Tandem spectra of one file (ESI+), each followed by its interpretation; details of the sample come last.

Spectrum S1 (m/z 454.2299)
70.065; 463 (C4H8N+) / 72.080; 57 (C4H10N+) / 83.060; 212 (C4H7N2+) / 84.044; 52 (C4H6NO+) / 84.081; 133 (C5H10N+) / 86.096; 103 (C5H12N+) / 110.071; 130 (C5H8N3+) / 129.102; 175 (C6H13N2O+) / 147.059; 52 / 156.077; 106 (C6H10N3O2+) /
180.113; 517 (C9H14N3O+) / 183.150; 64 (C10H19N2O+) / 208.108; 999 (C10H14N3O2+) / 211.144; 46 (C11H19N2O2+) / 226.156; 49 (C11H20N3O2+) / 229.155; 71 (C11H21N2O3+) / 244.166; 62 (C11H22N3O3+) / 325.100; 61 / 326.207; 53 (C16H28N3O4+) / 341.218; 60 (C16H29N4O4+) /
355.162; 153 (C15H23N4O6+) / 454.230; 151 (C20H32N5O7+ precursor)
What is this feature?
Ion formula probably C20H32N5O7+. (p = 0.69). Retention time: 2.3 min.

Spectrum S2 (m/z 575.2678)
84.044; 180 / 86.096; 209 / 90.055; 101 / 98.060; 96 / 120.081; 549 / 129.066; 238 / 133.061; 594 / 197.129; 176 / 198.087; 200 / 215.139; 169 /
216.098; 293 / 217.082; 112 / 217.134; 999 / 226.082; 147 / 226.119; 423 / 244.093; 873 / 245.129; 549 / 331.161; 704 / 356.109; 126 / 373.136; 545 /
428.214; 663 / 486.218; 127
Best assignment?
Fragments with one fitting formula: 129.066 C5H9N2O2+, 120.081 C8H10N+, 98.060 C5H8NO+, 90.055 C3H8NO2+, 86.096 C5H12N+, 84.044 C4H6NO+. Possible markers: 120.081 (phenylalanine immonium), 86.096 (leucine or isoleucine immonium), 84.044 (glutamate or glutamine fragment). Retention time: 2.4 min.

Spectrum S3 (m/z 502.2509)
70.065; 999 (C4H8N+) / 72.081; 56 (C4H10N+) / 84.044; 41 (C4H6NO+) / 84.081; 73 (C5H10N+) / 86.096; 128 (C5H12N+) / 129.102; 87 (C6H13N2O+) / 130.050; 47 (C5H8NO3+) / 131.081; 31 / 147.076; 136 (C5H11N2O3+) / 183.112; 41 (C9H15N2O2+) /
199.107; 425 (C9H15N2O3+) / 227.103; 613 (C10H15N2O4+) / 229.118; 213 (C10H17N2O4+) / 231.134; 61 (C10H19N2O4+) / 244.129; 590 (C10H18N3O4+) / 245.113; 37 / 326.170; 39 / 344.181; 746 (C15H26N3O6+)
Identity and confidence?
Ion C21H36N5O9+, likely [M+H]+ of C21H35N5O9; structure open. Class: Polypeptides. (p = 0.76). Retention time: 2.4 min.

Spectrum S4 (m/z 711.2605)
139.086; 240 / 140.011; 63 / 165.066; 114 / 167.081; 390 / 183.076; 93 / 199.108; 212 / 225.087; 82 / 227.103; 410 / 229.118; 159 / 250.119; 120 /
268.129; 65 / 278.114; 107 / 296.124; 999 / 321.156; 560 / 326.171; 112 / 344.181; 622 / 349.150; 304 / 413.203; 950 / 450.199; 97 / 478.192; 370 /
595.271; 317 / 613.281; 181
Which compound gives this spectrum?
Losses from the precursor: H3PO4 to 613.281. Fragments with one fitting formula: 167.081 C8H11N2O2+, 139.086 C7H11N2O+. Tentative formulas, best first: C26H44N6O15P+, score 0.09. Retention time: 2.4 min.

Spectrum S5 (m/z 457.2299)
70.065; 641 (C4H8N+) / 72.081; 375 (C4H10N+) / 84.044; 216 (C4H6NO+) / 84.081; 118 (C5H10N+) / 86.096; 186 (C5H12N+) / 110.071; 344 (C5H8N3+) / 116.070; 116 (C5H10NO2+) / 118.086; 332 (C5H12NO2+) / 129.102; 80 (C6H13N2O+) / 130.049; 53 (C5H8NO3+) /
155.118; 45 (C8H15N2O+) / 176.082; 82 (C9H10N3O+) / 183.113; 999 (C9H15N2O2+) / 211.107; 75 (C10H15N2O3+) / 212.104; 34 / 221.103; 186 (C10H13N4O2+) / 229.118; 922 (C10H17N2O4+) / 229.154; 70 (C11H21N2O3+) / 244.129; 55 (C10H18N3O4+) / 245.113; 253 (C10H17N2O5+) /
249.098; 75 (C11H13N4O3+) / 329.192; 56 (C12H29N2O8+)
Identity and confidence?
Ion formula probably C20H33N4O8+. (p = 0.61). Retention time: 2.5 min.

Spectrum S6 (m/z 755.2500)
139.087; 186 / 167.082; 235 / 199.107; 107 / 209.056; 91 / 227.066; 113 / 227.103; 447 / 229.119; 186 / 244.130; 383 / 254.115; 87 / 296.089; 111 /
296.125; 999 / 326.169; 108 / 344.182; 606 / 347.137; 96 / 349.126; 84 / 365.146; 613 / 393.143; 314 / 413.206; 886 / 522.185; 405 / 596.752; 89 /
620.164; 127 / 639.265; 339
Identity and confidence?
Fragments with one fitting formula: 167.082 C8H11N2O2+, 139.087 C7H11N2O+. Retention time: 2.5 min.

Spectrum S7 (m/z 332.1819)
70.065; 335 (C4H8N+) / 72.081; 999 (C4H10N+) / 74.060; 40 / 84.044; 63 (C4H6NO+) / 84.081; 130 (C5H10N+) / 86.096; 254 (C5H12N+) / 88.039; 38 / 110.071; 67 (C5H8N3+) / 118.086; 89 (C5H12NO2+) / 127.086; 39 /
129.102; 49 (C6H13N2O+) / 143.118; 35 / 169.097; 122 (C8H13N2O2+) / 187.108; 147 (C8H15N2O3+) / 215.103; 56 (C9H15N2O4+) / 233.114; 68 (C9H17N2O5+)
What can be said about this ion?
[M+H]+ of C14H25N3O6; a weak lead is Val-Asp-Val, CC(C)C(N)C(=O)NC(CC(=O)O)C(=O)NC(C(=O)O)C(C)C or something close to it. (p = 0.61). Retention time: 2.5 min.
Candidates for C14H25N3O6 [M+H]+, with the chance of each: Val-Asp-Val, CC(C)C(N)C(=O)NC(CC(=O)O)C(=O)NC(C(=O)O)C(C)C (61%) | not listed (39%)

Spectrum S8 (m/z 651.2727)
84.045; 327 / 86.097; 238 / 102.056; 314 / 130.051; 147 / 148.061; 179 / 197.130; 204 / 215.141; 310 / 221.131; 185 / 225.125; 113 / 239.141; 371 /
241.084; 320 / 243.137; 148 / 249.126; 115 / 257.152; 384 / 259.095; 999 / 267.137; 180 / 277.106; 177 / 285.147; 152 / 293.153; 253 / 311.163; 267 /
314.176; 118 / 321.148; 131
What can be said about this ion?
Fragments with one fitting formula: 130.051 C5H8NO3+, 102.056 C4H8NO2+, 86.097 C5H12N+, 84.045 C4H6NO+. Possible markers: 86.097 (leucine or isoleucine immonium), 84.045 (glutamate or glutamine fragment). Retention time: 2.5 min.

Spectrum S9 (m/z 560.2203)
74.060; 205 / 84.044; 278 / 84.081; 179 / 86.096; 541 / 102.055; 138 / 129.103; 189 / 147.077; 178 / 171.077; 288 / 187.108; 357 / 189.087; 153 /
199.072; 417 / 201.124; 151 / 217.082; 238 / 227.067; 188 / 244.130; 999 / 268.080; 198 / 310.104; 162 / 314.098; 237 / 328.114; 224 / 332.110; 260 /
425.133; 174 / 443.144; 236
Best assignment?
Fragments with one fitting formula: 147.077 C5H11N2O3+, 129.103 C6H13N2O+, 102.055 C4H8NO2+, 86.096 C5H12N+, 84.081 C5H10N+, 84.044 C4H6NO+, 74.060 C3H8NO+. Possible markers: 86.096 (leucine or isoleucine immonium), 84.081 (lysine or pipecolate immonium), 84.044 (glutamate or glutamine fragment). Tentative formulas, best first: C22H34N5O12+, score 0.08. Retention time: 2.5 min.

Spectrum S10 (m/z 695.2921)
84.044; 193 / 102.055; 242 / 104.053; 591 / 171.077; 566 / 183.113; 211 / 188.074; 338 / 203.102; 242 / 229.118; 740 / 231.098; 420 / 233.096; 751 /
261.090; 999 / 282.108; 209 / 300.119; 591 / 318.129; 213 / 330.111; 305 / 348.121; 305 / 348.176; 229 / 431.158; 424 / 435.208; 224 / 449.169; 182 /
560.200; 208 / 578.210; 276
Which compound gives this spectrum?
Fragments with one fitting formula: 171.077 C7H11N2O3+, 102.055 C4H8NO2+, 84.044 C4H6NO+. Possible markers: 84.044 (glutamate or glutamine fragment). Retention time: 2.6 min.

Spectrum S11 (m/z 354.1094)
70.065; 999 (C4H8N+) / 72.081; 231 (C4H10N+) / 74.060; 149 (C3H8NO+) / 82.065; 119 (C5H8N+) / 84.044; 257 (C4H6NO+) / 84.081; 409 (C5H10N+) / 86.096; 487 (C5H12N+) / 98.060; 133 (C5H8NO+) / 110.071; 226 (C5H8N3+) / 114.091; 517 (C6H12NO+) /
116.071; 371 (C5H10NO2+) / 120.081; 217 (C8H10N+) / 127.087; 469 (C6H11N2O+) / 129.102; 223 (C6H13N2O+) / 130.086; 134 (C6H12NO2+) / 143.082; 264 (C6H11N2O2+) / 147.113; 136 (C6H15N2O2+) / 172.041; 211 (C5H11NNaO2S+) / 196.061; 202 (C9H10NO4+) / 223.070; 505 /
224.093; 383 / 354.110; 195 (C13H21N3NaO5S+ precursor)
What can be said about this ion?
Ion C13H21N3NaO5S+, likely [M+Na]+ of C13H21N3O5S; structure open. This ion alone may not settle the call. (p = 0.72). Retention time: 2.6 min.

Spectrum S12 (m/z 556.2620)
84.044; 47 (C4H6NO+) / 169.134; 999 (C9H17N2O+) / 197.129; 260 (C10H17N2O2+) / 201.124; 38 / 219.134; 35 / 241.082; 38 / 255.098; 35 / 298.177; 83 (C14H24N3O4+) / 316.187; 318 (C14H26N3O5+) / 338.135; 188 (C15H20N3O6+) /
409.209; 90 (C19H29N4O6+) / 437.204; 49
What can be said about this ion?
Ion C24H38N5O10+, likely [M+H]+ of C24H37N5O10; structure open. Class: Polypeptides. (p = 0.89). Retention time: 2.7 min.

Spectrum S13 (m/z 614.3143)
84.044; 128 (C4H6NO+) / 84.081; 33 / 86.096; 206 (C5H12N+) / 101.071; 66 (C4H9N2O+) / 118.086; 40 (C5H12NO2+) / 129.102; 39 / 130.050; 77 (C5H8NO3+) / 147.076; 197 (C5H11N2O3+) / 169.133; 51 (C9H17N2O+) / 227.103; 64 /
229.155; 97 (C11H21N2O3+) / 240.098; 46 (C10H14N3O4+) / 241.082; 36 / 244.129; 999 / 368.156; 35 / 386.169; 64
What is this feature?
Ion C26H44N7O10+, likely [M+H]+ of C26H43N7O10; structure open. Class: Polypeptides. A better scan would help confirm this. (p = 0.83). Retention time: 2.7 min.

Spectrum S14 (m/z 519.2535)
70.065; 370 (C4H8N+) / 72.080; 270 (C4H10N+) / 84.044; 83 (C4H6NO+) / 84.080; 121 (C5H10N+) / 86.096; 968 (C5H12N+) / 110.071; 171 (C5H8N3+) / 129.102; 100 (C6H13N2O+) / 147.076; 60 (C5H11N2O3+) / 185.056; 85 (C7H9N2O4+) / 231.061; 70 /
244.129; 122 (C10H18N3O4+) / 262.152; 247 (C12H21N3NaO2+) / 290.149; 83 (C15H20N3O3+) / 308.158; 100 (C13H23N3NaO4+) / 341.196; 68 / 344.144; 84 / 359.206; 87 / 404.226; 110 (C18H31N5NaO4+) / 405.211; 371 (C18H30N4NaO5+) / 430.243; 999 (C20H33N5NaO4+) /
502.227; 397 (C22H33N5NaO7+) / 519.253; 668 (C22H36N6NaO7+ precursor)
What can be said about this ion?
Ion C22H36N6NaO7+, likely [M+Na]+ of C22H36N6O7; structure open. A better scan would help confirm this. (p = 0.84). Retention time: 2.7 min.

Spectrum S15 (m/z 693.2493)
139.086; 159 / 165.065; 178 / 167.081; 257 / 183.077; 37 / 199.107; 93 / 210.124; 63 (C10H16N3O2+) / 224.103; 39 / 227.103; 249 (C10H15N2O4+) / 229.118; 56 (C10H17N2O4+) / 296.124; 61 (C13H18N3O5+) /
321.156; 999 / 326.171; 83 / 344.181; 245 (C15H26N3O6+) / 349.151; 485 / 413.202; 35 / 450.200; 113 / 478.193; 525 / 549.267; 30 / 576.171; 61 (C21H31N5O12P+) / 577.262; 79 /
595.272; 270 (C26H39N6O10+)
Which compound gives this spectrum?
Ion formula probably C26H42N6O14P+. (p = 0.55). Retention time: 2.7 min.
Candidates for C26H41N6O14P [M+H]+, with the chance of each: CC(NC(=O)C1CCC(=O)N1)C(=O)NC(COP(=O)(O)O)C(=O)N1CCCC1C(=O)NC(CCC(=O)O)C(=O)NC(C(=O)O)C(C)C (in silico) (13%) | not listed (87%)

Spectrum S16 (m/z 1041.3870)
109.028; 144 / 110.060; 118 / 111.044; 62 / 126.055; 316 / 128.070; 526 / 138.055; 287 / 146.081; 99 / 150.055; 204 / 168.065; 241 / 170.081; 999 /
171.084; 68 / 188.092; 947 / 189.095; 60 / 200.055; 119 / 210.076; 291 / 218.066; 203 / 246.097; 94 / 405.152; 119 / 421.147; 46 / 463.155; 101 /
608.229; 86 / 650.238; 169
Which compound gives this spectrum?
Fragments with one fitting formula: 170.081 C8H12NO3+, 168.065 C8H10NO3+, 146.081 C6H12NO3+, 138.055 C7H8NO2+, 128.070 C6H10NO2+, 126.055 C6H8NO2+, 111.044 C6H7O2+, 110.060 C6H8NO+, 109.028 C6H5O2+. Retention time: 2.7 min.

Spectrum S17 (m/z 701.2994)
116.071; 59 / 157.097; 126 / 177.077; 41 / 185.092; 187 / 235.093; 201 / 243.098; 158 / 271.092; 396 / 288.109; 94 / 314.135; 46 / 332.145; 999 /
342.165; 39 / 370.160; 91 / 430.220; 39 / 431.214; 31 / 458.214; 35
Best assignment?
Fragments with one fitting formula: 157.097 C7H13N2O2+, 116.071 C5H10NO2+. Tentative formulas, best first: C29H45N6O14+, score 0.09. Retention time: 2.8 min.

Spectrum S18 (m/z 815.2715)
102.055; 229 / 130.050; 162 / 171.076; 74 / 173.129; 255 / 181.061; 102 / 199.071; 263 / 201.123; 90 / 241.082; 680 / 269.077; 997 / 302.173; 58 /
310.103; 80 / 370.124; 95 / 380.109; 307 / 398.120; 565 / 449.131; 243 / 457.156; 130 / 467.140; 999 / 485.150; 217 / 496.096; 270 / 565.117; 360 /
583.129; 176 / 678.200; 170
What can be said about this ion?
Fragments with one fitting formula: 173.129 C8H17N2O2+, 171.076 C7H11N2O3+, 130.050 C5H8NO3+, 102.055 C4H8NO2+. Retention time: 2.8 min.

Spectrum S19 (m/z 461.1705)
70.065; 103 (C4H8N+) / 72.081; 69 (C4H10N+) / 84.044; 435 (C4H6NO+) / 86.096; 87 (C5H12N+) / 90.055; 190 (C3H8NO2+) / 102.055; 577 (C4H8NO2+) / 104.053; 55 (C4H10NS+) / 130.050; 49 (C5H8NO3+) / 155.081; 74 (C7H11N2O2+) / 167.082; 999 (C8H11N2O2+) /
183.077; 38 / 195.077; 35 / 201.087; 781 (C8H13N2O4+) / 201.123; 31 / 215.085; 251 / 219.098; 32 / 243.081; 111 / 372.125; 33
What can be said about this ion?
Ion C18H29N4O8S+, likely [M+H]+ of C18H28N4O8S; structure open. (p = 0.88). Retention time: 2.8 min.
Candidates for C18H28N4O8S [M+H]+, with the chance of each: CSCCC(NC(=O)C1CCC(=O)N1)C(=O)NC(CCC(=O)O)C(=O)NC(C)C(=O)O (in silico) (13%) | not listed (87%)

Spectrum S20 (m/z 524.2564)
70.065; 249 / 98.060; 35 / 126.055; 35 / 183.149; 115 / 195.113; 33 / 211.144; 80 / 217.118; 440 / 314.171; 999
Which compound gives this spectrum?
Fragments with one fitting formula: 70.065 C4H8N+. Possible markers: 70.065 (proline immonium). Retention time: 2.9 min.

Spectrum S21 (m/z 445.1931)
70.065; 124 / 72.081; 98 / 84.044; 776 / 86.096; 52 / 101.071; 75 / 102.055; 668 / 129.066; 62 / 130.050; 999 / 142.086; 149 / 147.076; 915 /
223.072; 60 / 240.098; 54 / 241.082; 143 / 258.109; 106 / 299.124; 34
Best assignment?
Reads as magnesium adduct ion (MgC16H36NO9Cl+). (p = 0.55). Retention time: 2.9 min.

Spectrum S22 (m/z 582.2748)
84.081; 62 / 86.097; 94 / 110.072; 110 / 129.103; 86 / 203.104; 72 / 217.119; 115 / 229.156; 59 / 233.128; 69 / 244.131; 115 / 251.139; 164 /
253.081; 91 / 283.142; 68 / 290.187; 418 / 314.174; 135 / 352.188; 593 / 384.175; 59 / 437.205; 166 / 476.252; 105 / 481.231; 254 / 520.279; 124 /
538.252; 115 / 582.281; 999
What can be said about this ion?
Fragments with one fitting formula: 86.097 C5H12N+, 84.081 C5H10N+. Possible markers: 86.097 (leucine or isoleucine immonium). Retention time: 2.9 min.

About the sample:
Sample origin: Escherichia coli
Instrument: Orbitrap ID-X
Sample metadata: medium: LB; extract: methanol pellet extraction; method: Orbitrap ID-X LC-MS/MS
Project: Non-targeted LC-MS/MS of culture extract of heterologous lasso peptide production strains
MassIVE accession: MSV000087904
